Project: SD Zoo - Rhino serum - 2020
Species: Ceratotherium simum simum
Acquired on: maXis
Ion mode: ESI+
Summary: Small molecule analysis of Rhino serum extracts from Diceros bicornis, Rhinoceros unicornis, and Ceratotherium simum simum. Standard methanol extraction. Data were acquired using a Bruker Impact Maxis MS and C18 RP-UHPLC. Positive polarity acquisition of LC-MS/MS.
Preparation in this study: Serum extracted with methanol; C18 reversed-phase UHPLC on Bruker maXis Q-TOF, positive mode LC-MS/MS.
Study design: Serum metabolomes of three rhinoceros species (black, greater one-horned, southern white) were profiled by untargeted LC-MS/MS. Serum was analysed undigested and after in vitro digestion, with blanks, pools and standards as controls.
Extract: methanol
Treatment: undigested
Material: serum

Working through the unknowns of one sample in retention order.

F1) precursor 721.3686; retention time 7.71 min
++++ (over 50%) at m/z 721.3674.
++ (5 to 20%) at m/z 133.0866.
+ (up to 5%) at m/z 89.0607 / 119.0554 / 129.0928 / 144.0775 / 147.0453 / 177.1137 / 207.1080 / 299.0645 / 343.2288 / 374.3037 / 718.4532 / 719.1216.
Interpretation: Low-mass fragments fit 133.0866 C6H13O3+, 89.0607 C4H9O2+. Possible markers: 133.0866 (polyethylene glycol unit), 89.0607 (polyethylene glycol unit). Formula: undetermined. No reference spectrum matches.

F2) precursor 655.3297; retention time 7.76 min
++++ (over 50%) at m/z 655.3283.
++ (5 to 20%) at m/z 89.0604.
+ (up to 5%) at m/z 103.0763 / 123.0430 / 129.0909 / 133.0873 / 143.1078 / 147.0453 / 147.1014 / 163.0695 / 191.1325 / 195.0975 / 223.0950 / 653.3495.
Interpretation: Low-mass fragments fit 143.1078 C8H15O2+, 103.0763 C5H11O2+, 89.0604 C4H9O2+. Possible markers: 89.0604 (polyethylene glycol unit). Formula: undetermined. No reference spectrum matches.

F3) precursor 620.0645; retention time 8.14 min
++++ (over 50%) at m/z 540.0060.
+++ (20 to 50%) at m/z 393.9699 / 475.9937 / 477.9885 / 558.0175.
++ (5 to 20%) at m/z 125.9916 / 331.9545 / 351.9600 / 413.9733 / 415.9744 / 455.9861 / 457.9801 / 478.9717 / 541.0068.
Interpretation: Likely inorganic or metal-containing ion.

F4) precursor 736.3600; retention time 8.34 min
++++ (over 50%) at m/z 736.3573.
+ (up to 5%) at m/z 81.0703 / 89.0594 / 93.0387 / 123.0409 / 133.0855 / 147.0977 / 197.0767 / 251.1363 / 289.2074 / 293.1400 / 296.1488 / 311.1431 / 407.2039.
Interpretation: Low-mass fragments fit 89.0594 C4H9O2+, 81.0703 C6H9+. Possible markers: 89.0594 (polyethylene glycol unit). Formula: undetermined. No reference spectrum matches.

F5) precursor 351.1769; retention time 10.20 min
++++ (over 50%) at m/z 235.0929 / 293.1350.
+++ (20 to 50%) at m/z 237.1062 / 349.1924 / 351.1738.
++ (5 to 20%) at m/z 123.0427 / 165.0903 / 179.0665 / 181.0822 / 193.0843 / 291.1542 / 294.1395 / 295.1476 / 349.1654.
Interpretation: C17H28NaO6+; most likely C17H28O6 as [M+Na]+. No structure assigned. This scan alone may not settle the call.
Peak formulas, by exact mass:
m/z 293.1350 C14H22NaO5+
m/z 235.0929 C11H16NaO4+
m/z 193.0843 C9H14NaO3+
m/z 165.0903 C10H13O2+

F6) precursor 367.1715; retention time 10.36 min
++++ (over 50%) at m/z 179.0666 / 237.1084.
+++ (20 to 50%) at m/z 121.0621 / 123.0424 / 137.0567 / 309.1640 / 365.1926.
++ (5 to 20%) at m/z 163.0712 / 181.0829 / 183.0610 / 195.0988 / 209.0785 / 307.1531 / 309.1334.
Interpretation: C17H28NaO7+; most likely C17H28O7 as [M+Na]+. No structure assigned. This scan alone may not settle the call.
Peak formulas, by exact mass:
m/z 307.1531 C15H24NaO5+
m/z 237.1084 C11H18NaO4+
m/z 209.0785 C9H14NaO4+
m/z 195.0988 C9H16NaO3+
m/z 181.0829 C8H14NaO3+
m/z 137.0567 C6H10NaO2+
m/z 121.0621 C6H10NaO+

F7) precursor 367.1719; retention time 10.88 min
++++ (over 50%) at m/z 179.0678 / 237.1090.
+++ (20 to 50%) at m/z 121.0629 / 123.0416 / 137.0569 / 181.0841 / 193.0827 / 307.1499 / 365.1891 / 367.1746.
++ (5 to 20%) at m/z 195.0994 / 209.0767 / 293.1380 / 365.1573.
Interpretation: C17H28NaO7+; most likely C17H28O7 as [M+Na]+. No structure assigned. This scan alone may not settle the call.
Peak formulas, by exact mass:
m/z 367.1746 precursor
m/z 307.1499 C15H24NaO5+
m/z 237.1090 C11H18NaO4+
m/z 195.0994 C9H16NaO3+
m/z 193.0827 C9H14NaO3+
m/z 181.0841 C8H14NaO3+
m/z 179.0678 C8H12NaO3+
m/z 137.0569 C6H10NaO2+
m/z 121.0629 C6H10NaO+

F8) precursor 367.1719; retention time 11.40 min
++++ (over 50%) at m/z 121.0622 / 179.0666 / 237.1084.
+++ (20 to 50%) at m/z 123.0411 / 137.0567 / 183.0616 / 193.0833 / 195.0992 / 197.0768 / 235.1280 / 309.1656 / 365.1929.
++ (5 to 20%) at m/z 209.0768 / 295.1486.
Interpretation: C17H28NaO7+; most likely C17H28O7 as [M+Na]+. No structure assigned. This scan alone may not settle the call.
Peak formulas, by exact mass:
m/z 309.1656 C15H26NaO5+
m/z 237.1084 C11H18NaO4+
m/z 195.0992 C9H16NaO3+
m/z 193.0833 C9H14NaO3+
m/z 137.0567 C6H10NaO2+
m/z 121.0622 C6H10NaO+
